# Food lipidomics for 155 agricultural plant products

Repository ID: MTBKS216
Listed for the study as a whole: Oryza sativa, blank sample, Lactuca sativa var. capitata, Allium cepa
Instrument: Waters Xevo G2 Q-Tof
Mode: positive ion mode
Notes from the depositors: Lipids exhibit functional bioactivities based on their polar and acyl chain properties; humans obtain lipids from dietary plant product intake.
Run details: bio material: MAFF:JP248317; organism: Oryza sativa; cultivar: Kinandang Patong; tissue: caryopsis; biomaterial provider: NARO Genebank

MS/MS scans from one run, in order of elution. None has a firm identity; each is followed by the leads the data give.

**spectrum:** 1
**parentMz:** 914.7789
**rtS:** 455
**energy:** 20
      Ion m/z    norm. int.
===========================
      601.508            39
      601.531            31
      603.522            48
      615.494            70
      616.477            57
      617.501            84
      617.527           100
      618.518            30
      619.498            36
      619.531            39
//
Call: Composition C57H104NO7+; not identified further. This scan alone may not settle the call. Estimated probability 0.97.
Peak formulas, by exact mass: 601.508 C35H69O7+; 603.522 C35H71O7+; 616.477 C38H64O6+•; 619.498 C38H67O6+; 619.531 C39H71O5+

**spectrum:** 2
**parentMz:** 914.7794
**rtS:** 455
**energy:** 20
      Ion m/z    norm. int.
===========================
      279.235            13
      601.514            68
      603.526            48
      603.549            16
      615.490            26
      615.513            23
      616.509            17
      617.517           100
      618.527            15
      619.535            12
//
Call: Ion formula probably C57H104NO7+. Estimated probability 0.63.
Peak formulas, by exact mass: 279.235 C18H31O2+; 601.514 C38H67NO4+•; 615.490 C38H65NO5+•; 616.509 C39H68O5+•; 617.517 C39H69O5+; 618.527 C39H70O5+•; 619.535 C39H71O5+

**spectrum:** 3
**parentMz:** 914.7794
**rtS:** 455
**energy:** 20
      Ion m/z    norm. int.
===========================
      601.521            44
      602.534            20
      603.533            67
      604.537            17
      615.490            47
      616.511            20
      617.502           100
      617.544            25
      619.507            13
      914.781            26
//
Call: Composition C57H104NO7+; not identified further. Class: Glycerolipids. This scan alone may not settle the call. Estimated probability 0.95.
Peak formulas, by exact mass: 601.521 C39H69O4+; 602.534 C39H70O4+•; 615.490 C38H65NO5+•; 616.511 C39H68O5+•; 617.502 C38H67NO5+•; 617.544 C39H71NO4+•; 914.781 C57H104NO7+ (precursor)

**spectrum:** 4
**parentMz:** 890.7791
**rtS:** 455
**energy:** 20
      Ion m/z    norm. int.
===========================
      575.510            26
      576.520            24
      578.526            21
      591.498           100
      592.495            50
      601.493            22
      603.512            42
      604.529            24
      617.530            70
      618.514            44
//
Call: Ion formula probably C55H104NO7+. Estimated probability 0.74.
Peak formulas, by exact mass: 575.510 C37H67O4+; 576.520 C33H70NO6+; 592.495 C36H66NO5+; 618.514 C38H68NO5+

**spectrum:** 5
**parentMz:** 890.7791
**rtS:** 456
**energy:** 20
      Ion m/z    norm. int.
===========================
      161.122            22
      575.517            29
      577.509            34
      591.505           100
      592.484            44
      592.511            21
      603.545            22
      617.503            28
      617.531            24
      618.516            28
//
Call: Ion formula probably C55H104NO7+. Estimated probability 0.84.
Peak formulas, by exact mass: 577.509 C33H69O7+; 591.505 C37H67O5+; 592.511 C37H68O5+•; 617.503 C38H67NO5+•; 618.516 C38H68NO5+

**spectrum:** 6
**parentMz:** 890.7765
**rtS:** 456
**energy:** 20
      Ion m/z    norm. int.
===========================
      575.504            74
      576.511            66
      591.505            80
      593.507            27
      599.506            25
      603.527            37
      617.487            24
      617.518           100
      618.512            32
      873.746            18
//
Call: Composition C55H104NO7+; not identified further.

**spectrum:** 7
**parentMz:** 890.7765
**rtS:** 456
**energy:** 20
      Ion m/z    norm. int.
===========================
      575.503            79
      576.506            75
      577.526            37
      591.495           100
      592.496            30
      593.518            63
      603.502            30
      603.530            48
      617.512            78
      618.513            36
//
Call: Ion formula probably C55H104NO7+.

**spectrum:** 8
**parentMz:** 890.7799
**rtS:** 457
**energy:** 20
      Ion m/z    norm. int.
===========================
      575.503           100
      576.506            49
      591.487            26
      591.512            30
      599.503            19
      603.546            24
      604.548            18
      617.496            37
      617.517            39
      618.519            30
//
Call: Ion formula probably C55H104NO7+.

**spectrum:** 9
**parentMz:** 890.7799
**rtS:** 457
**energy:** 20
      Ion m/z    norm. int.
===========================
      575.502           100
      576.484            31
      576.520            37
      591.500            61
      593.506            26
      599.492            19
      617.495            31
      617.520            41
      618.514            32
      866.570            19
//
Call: Ion formula probably C55H104NO7+. Estimated probability 0.80.
Peak formulas, by exact mass: 576.484 C32H66NO7+; 591.500 C37H67O5+; 593.506 C36H67NO5+•; 599.492 C35H67O7+; 617.520 C39H69O5+; 618.514 C38H68NO5+

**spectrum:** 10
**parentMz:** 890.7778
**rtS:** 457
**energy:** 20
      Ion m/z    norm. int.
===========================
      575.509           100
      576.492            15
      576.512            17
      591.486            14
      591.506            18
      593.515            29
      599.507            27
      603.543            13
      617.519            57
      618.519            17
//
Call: Ion C55H104NO7+, likely [M+NH4]+ of C55H100O7; structure open. Estimated probability 0.97.
Peak formulas, by exact mass: 575.509 C37H67O4+; 593.515 C37H69O5+; 617.519 C39H69O5+

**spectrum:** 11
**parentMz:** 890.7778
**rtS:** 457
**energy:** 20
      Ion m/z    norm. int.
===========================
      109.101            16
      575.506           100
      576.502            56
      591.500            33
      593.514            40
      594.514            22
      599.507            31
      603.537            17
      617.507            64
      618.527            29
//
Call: Composition C55H104NO7+; not identified further. This scan alone may not settle the call. Estimated probability 0.94.
Peak formulas, by exact mass: 109.101 C8H13+; 575.506 C37H67O4+; 576.502 C36H66NO4+; 591.500 C37H67O5+; 593.514 C37H69O5+; 594.514 C36H68NO5+; 603.537 C39H71O4+; 617.507 C38H67NO5+•; 618.527 C39H70O5+•

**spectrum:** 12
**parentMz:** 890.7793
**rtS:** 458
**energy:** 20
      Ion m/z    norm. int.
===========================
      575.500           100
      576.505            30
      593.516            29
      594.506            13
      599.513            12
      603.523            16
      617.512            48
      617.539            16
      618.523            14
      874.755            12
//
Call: Composition C55H104NO7+; not identified further. This scan alone may not settle the call.

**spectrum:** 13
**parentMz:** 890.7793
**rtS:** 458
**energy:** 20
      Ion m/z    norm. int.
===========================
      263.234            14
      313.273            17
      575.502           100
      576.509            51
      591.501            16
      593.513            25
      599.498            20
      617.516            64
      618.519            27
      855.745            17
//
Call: Composition C55H104NO7+; not identified further. This scan alone may not settle the call.

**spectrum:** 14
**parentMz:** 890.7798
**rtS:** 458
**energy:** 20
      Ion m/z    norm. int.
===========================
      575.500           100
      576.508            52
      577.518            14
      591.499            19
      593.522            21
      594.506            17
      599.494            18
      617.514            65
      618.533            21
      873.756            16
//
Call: Composition C55H104NO7+; not identified further. This scan alone may not settle the call.

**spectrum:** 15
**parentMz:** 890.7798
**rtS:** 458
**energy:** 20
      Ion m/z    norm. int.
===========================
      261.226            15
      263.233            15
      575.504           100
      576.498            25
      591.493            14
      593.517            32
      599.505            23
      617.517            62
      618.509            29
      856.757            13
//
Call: Composition C55H104NO7+; not identified further.
